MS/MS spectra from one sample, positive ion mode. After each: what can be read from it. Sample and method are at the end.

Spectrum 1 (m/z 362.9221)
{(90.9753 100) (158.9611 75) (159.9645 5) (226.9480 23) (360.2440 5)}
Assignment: Reads as inorganic or metal-containing ion. Estimated probability 0.80. Observed at 639 s.

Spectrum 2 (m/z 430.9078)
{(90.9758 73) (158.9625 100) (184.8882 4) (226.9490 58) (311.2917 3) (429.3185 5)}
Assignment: Reads as inorganic or metal-containing ion. Estimated probability 0.80. Observed at 640 s.

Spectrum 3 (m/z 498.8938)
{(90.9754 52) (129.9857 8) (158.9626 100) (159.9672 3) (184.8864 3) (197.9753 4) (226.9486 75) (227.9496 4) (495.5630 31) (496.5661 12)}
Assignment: Reads as inorganic or metal-containing ion. Estimated probability 0.80. Observed at 641 s.

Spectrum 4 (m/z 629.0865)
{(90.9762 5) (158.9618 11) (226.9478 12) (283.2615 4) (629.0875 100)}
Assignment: Reads as inorganic or metal-containing ion. Estimated probability 0.80. Observed at 641 s.

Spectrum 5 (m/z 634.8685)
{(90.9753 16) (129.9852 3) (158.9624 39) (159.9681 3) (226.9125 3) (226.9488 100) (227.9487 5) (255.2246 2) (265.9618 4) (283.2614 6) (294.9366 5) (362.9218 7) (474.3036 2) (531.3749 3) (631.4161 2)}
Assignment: Reads as inorganic or metal-containing ion. Estimated probability 0.80. Observed at 645 s.

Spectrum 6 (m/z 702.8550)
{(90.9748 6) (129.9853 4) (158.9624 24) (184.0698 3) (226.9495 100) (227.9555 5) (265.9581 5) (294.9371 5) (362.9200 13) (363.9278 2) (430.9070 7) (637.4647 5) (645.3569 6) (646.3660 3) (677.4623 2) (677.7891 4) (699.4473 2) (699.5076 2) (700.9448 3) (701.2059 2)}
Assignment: Reads as salt cluster ion (C7H14O21P2Na9+). Estimated probability 0.82. Observed at 646 s.

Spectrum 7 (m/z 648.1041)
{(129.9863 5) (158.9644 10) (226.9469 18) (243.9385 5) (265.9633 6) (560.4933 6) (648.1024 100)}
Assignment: Reads as inorganic or metal-containing ion. Estimated probability 0.80. Observed at 653 s.

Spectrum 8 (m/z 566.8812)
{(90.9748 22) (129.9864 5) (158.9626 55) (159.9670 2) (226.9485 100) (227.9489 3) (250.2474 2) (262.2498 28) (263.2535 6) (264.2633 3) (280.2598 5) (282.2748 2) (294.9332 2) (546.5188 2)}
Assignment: Reads as inorganic or metal-containing ion. Estimated probability 0.80. Observed at 657 s.

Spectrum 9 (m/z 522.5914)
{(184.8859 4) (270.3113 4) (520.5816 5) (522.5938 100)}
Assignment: Reads as inorganic or metal-containing ion. Estimated probability 0.80. Observed at 673 s.

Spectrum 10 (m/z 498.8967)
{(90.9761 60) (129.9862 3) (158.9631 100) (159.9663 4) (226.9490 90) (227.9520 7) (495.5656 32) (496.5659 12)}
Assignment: Reads as inorganic or metal-containing ion. Estimated probability 0.80. Observed at 675 s.

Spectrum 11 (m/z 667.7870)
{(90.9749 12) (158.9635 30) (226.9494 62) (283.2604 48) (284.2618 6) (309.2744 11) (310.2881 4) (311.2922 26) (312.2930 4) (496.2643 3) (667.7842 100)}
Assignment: Reads as inorganic or metal-containing ion. Estimated probability 0.80. Observed at 677 s.

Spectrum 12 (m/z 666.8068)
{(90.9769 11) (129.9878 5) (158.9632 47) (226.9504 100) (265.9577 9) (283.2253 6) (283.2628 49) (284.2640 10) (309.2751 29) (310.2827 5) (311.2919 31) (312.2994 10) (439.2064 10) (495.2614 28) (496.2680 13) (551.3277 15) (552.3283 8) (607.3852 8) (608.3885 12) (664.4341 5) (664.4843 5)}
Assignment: Reads as inorganic or metal-containing ion. Estimated probability 0.80. Observed at 677 s.

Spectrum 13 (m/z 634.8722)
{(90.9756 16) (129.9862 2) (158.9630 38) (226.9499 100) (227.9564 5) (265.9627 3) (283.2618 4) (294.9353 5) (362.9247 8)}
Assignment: Reads as inorganic or metal-containing ion. Estimated probability 0.80. Observed at 687 s.

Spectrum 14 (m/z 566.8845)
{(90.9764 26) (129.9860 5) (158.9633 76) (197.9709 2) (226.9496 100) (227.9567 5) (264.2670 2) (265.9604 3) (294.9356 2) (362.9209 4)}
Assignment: Reads as inorganic or metal-containing ion. Estimated probability 0.80. Observed at 689 s.

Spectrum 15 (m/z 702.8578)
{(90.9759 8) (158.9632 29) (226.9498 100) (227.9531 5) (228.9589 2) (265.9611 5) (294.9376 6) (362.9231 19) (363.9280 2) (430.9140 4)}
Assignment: Reads as salt cluster ion (C7H14O21P2Na9+). Estimated probability 0.82. Observed at 691 s.

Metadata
Sample origin: Mus musculus
Instrument: impact
Preparation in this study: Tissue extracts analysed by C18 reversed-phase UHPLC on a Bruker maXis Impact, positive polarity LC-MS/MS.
Method: C18 RP-UHPLC positive maXis Impact
Material: uterus
Keywords: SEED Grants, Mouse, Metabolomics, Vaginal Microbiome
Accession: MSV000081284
